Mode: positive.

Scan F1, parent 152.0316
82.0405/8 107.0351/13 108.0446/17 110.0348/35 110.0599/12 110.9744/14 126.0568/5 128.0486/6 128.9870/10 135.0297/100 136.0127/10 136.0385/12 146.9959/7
Composition C5H7NNaO3+; not identified further. Another ion of the same compound would help confirm this. Observed at 0.4 min.

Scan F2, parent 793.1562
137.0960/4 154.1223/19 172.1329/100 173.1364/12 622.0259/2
Low-mass fragments fit 172.1329 C9H18NO2+, 154.1223 C9H16NO+. Formula: undetermined. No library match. Observed at 1.4 min.

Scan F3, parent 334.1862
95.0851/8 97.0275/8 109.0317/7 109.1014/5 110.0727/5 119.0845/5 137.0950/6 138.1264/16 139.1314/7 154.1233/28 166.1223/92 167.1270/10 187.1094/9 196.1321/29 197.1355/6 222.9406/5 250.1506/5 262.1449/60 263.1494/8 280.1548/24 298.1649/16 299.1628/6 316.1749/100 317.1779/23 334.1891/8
Losses from the precursor: H2O to 316.1749, 2 H2O to 298.1649, 3 H2O to 280.1548, C6H12O6 to 154.1233. Low-mass fragments fit 166.1223 C10H16NO+, 109.1014 C8H13+, 95.0851 C7H11+. Formula: undetermined. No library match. Observed at 1.4 min.

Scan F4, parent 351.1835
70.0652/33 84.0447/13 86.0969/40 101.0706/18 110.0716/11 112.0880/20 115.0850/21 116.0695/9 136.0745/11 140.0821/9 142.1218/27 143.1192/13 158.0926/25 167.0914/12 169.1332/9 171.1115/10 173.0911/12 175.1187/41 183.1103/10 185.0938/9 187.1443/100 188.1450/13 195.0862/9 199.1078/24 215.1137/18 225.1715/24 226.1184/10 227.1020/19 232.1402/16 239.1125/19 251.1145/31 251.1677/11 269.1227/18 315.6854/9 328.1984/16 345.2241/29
Low-mass fragments fit 169.1332 C9H17N2O+, 101.0706 C4H9N2O+, 86.0969 C5H12N+, 84.0447 C4H6NO+, 70.0652 C4H8N+. Commonly read as 86.0969 (leucine or isoleucine immonium), 70.0652 (proline immonium), though other structures fit. Formula: undetermined. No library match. Observed at 3.4 min.

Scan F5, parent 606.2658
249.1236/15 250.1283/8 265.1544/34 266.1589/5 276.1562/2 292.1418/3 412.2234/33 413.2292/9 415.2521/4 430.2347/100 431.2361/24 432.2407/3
Losses from the precursor: C6H8O6 to 430.2347. Tentative formulas, best first: C29H40N3O11+ (100% of fragment height). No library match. Observed at 3.5 min.

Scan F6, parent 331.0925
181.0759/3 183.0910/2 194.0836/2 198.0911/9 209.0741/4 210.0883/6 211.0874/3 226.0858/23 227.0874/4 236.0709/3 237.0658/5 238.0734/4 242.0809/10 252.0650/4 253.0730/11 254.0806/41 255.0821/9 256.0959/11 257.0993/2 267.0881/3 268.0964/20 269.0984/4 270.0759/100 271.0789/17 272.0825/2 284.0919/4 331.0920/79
Likely COC(=O)c1c(C)nc(C)c(C(=O)O)c1-c1ccccc1[N+](=O)[O-] (C16H14N2O6, [M+H]+). Confidence 0.73. Observed at 3.5 min.
Chance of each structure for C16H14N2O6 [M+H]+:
  COC(=O)c1c(C)nc(C)c(C(=O)O)c1-c1ccccc1[N+](=O)[O-], p=0.73
  not listed, p=0.27
Peaks:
  198.0911 C13H12NO+
  226.0858 C14H12NO2+
  237.0658 C14H9N2O2+ loss of C2H6O4
  242.0809 C14H12NO3+ loss of C2H3NO3
  253.0730 C15H11NO3+•
  254.0806 C15H12NO3+ loss of CH3NO3
  256.0959 C15H14NO3+ loss of CHNO3
  270.0759 C15H12NO4+ loss of CH3NO2
  331.0920 C16H15N2O6+ (precursor)

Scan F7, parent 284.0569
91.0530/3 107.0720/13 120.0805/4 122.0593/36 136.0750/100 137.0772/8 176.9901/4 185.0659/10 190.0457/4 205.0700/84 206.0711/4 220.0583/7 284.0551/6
[M+H]+ of C10H12F3NO3S; best candidate, uncertain: Cc1c(OCC(F)(F)F)ccnc1CS(C)(=O)=O. Confidence 0.55. Observed at 3.7 min.
Chance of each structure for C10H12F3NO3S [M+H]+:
  Cc1c(OCC(F)(F)F)ccnc1CS(C)(=O)=O, p=0.55
  Cc1c(OCC(F)(F)F)ccnc1CS(=O)CO, p=0.08
  not listed, p=0.37
Peaks:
  107.0720 C7H9N+•
  122.0593 C7H8NO+
  136.0750 C8H10NO+
  205.0700 C9H10F3NO+•
  220.0583 C9H9F3NO2+ loss of CH4OS
  284.0551 C10H13F3NO3S+ (precursor)

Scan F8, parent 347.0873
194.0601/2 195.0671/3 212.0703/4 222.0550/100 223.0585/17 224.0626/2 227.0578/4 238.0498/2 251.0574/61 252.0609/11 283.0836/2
[M+H]+ of C16H14N2O7; a weak lead is COC(=O)c1c(C)nc(CO)c(C(=O)O)c1-c1ccccc1[N+](=O)[O-] or something close to it. Likely class: Benzene and substituted derivatives. Confidence 0.52. Observed at 3.8 min.
Chance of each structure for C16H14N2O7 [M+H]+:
  COC(=O)c1c(C)nc(CO)c(C(=O)O)c1-c1ccccc1[N+](=O)[O-], p=0.35
  COC(=O)c1c(C)nc(CO)c(C(=O)O)c1-c1cccc([N+](=O)[O-])c1 (in silico), p=0.04
  not listed, p=0.61
Peaks:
  222.0550 C14H8NO2+
  251.0574 C15H9NO3+•

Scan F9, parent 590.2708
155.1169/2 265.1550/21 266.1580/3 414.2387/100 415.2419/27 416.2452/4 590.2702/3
[M+H]+ of C29H39N3O10; a weak lead is Cc1cccc(C)c1NC(=O)CN1CCN(CC(O)COc2ccccc2OC2OC(C(=O)O)C(O)C(O)C2O)CC1 or something close to it. Confidence 0.61. Observed at 3.8 min.
Chance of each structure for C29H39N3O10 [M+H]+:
  Cc1cccc(C)c1NC(=O)CN1CCN(CC(O)COc2ccccc2OC2OC(C(=O)O)C(O)C(O)C2O)CC1, p=0.61
  Cc1cccc(C)c1NC(=O)CN1CCN(CC(COc2ccccc2O)OC2OC(C(=O)O)C(O)C(O)C2O)CC1 (in silico), p=0.03
  not listed, p=0.36
Peaks:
  265.1550 C14H21N2O3+
  414.2387 C23H32N3O4+
  590.2702 C29H40N3O10+ (precursor)

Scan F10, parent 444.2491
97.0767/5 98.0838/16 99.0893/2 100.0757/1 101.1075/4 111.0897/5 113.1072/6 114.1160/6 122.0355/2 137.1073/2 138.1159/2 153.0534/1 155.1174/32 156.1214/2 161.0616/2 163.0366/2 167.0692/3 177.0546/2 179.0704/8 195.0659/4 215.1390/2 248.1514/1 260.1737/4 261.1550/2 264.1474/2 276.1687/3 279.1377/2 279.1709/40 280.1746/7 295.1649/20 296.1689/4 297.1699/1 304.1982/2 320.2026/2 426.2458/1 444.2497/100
[M+H]+ of C24H33N3O5; a weak lead is COc1ccccc1OCC(O)CN1CCN(CC(=O)Nc2c(C)ccc(O)c2C)CC1 or something close to it. Confidence 0.51. Observed at 3.9 min.
Peaks:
  97.0767 C5H9N2+
  101.1075 C5H13N2+
  113.1072 C6H13N2+
  122.0355 C5H4N3O+
  137.1073 C8H13N2+
  155.1174 C8H15N2O+
  167.0692 C9H11O3+
  177.0546 C10H9O3+
  179.0704 C10H11O3+
  215.1390 C10H19N2O3+
  279.1377 C19H19O2+
  279.1709 C15H23N2O3+
  295.1649 C15H23N2O4+
  444.2497 C24H34N3O5+ (precursor)

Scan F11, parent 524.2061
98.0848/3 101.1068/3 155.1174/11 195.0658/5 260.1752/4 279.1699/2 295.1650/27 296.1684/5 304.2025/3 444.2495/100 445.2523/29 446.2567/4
[M+H]+ of C24H33N3O8S; a weak lead is COc1cccc(OS(=O)(=O)O)c1OCC(O)CN1CCN(CC(=O)Nc2c(C)cccc2C)CC1 or something close to it. Confidence 0.52. Observed at 4.0 min.
Chance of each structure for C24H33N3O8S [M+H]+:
  COc1cccc(OS(=O)(=O)O)c1OCC(O)CN1CCN(CC(=O)Nc2c(C)cccc2C)CC1, p=0.08
  COc1cc(OS(=O)(=O)O)ccc1OCC(O)CN1CCN(CC(=O)Nc2c(C)cccc2C)CC1, p=0.07
  COc1ccc(OS(=O)(=O)O)cc1OCC(O)CN1CCN(CC(=O)Nc2c(C)cccc2C)CC1, p=0.05
  COc1ccc(O)c(OCC(CN2CCN(CC(=O)Nc3c(C)cccc3C)CC2)OS(=O)(=O)O)c1 (in silico), p=0.03
  not listed, p=0.77
Peaks:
  155.1174 C8H15N2O+
  195.0658 C10H11O4+
  260.1752 C15H22N3O+
  295.1650 C15H23N2O4+
  444.2495 C24H34N3O5+ loss of SO3

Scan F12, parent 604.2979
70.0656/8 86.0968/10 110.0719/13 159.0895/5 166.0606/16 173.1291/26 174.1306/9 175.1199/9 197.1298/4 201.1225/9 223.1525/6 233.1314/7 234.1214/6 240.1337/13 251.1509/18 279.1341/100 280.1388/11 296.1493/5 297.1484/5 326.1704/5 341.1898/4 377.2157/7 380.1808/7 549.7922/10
Likely formula C29H41N5O9 ([M+H]+, ion C29H42N5O9+). Confidence 0.77. Observed at 4.0 min.
Peaks:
  70.0656 C4H8N+
  86.0968 C5H12N+
  110.0719 C5H8N3+
  166.0606 C7H8N3O2+
  173.1291 C8H17N2O2+
  201.1225 C9H17N2O3+
  233.1314 C18H17+
  240.1337 C11H18N3O3+
  279.1341 C14H19N2O4+
  297.1484 C19H21O3+
  326.1704 C15H24N3O5+
  377.2157 C18H33O8+
  380.1808 C18H26N3O6+

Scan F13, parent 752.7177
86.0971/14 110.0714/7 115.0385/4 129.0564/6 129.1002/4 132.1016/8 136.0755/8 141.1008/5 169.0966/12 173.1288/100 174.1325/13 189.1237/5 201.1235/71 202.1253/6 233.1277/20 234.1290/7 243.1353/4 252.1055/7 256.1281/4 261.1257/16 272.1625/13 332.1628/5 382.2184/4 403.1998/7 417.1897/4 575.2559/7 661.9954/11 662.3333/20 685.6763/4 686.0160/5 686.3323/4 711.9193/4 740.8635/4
Low-mass fragments fit 136.0755 C8H10NO+, 132.1016 C6H14NO2+. Formula: undetermined. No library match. Observed at 4.1 min.

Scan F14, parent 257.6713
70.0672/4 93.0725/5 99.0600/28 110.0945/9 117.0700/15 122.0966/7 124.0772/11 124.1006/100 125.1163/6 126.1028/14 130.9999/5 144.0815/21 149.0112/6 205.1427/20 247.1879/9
Formula: undetermined. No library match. Observed at 4.5 min.

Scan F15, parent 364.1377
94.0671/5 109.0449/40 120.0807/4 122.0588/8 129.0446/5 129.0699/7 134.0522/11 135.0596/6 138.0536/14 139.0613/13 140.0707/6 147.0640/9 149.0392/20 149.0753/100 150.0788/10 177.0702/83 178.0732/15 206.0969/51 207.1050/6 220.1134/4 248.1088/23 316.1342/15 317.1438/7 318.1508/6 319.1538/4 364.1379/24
Likely formula C19H22FNO3S ([M+H]+, ion C19H23FNO3S+). Confidence 0.85. Observed at 4.5 min.
Chance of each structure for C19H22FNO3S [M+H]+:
  CSC1CCN(C(C(=O)C2CC2)c2ccccc2F)CC1=CC(=O)O, p=0.34
  CSC1=C(CC(=O)O)CN(C(C(=O)C2CC2)c2ccccc2F)CC1, p=0.21
  COC(=O)C=C1CN(C(C(=O)C2CC2)c2ccccc2F)CCC1S (in silico), p=0.04
  O=C(O)CC=C1CN(C(C(=O)C2CC2)c2ccccc2F)CCC1S, p=0.04
  not listed, p=0.37
Peaks:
  94.0671 C3H9FNO+
  109.0449 C7H6F+
  120.0807 C8H10N+
  134.0522 C9H7F+•
  135.0596 C9H8F+
  147.0640 C7H12FS+
  149.0753 C10H10F+
  207.1050 C9H19O3S+
  220.1134 C13H15FNO+
  316.1342 C18H19FNO3+ loss of CH4S
  318.1508 C18H21FNO3+ loss of CH2S
  364.1379 C19H23FNO3S+ (precursor)

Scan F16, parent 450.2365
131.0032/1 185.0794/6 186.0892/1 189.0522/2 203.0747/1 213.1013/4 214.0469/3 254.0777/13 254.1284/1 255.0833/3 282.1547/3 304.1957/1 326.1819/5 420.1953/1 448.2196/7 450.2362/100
Likely Ranolazine, COc1ccccc1OCC(O)CN1CCN(CC(=O)Nc2c(C)cccc2C)CC1 (C24H33N3O4, [M+Na]+). Confidence 0.82. Observed at 4.5 min.
Chance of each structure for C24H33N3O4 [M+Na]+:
  Ranolazine, COc1ccccc1OCC(O)CN1CCN(CC(=O)Nc2c(C)cccc2C)CC1, p=0.82
  COc1ccc(OCC(O)CN2CCN(CC(=O)Nc3c(C)cccc3C)CC2)cc1, p=0.03
  not listed, p=0.15
Peaks:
  185.0794 C7H11N3O3+•
  186.0892 C10H13NNaO+
  189.0522 C9H10NaO3+
  213.1013 C13H13N2O+
  214.0469 C10H9NNaO3+
  254.0777 C13H13NNaO3+
  254.1284 C15H16N3O+
  326.1819 C17H25N3NaO2+
  450.2362 C24H33N3NaO4+ (precursor)

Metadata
Organism or sample type: Homo sapiens
Acquired on: maXis
Clinical group: HIV+, Lifetime MDD
Material: blood plasma
Mdd onset: After HIV
Study: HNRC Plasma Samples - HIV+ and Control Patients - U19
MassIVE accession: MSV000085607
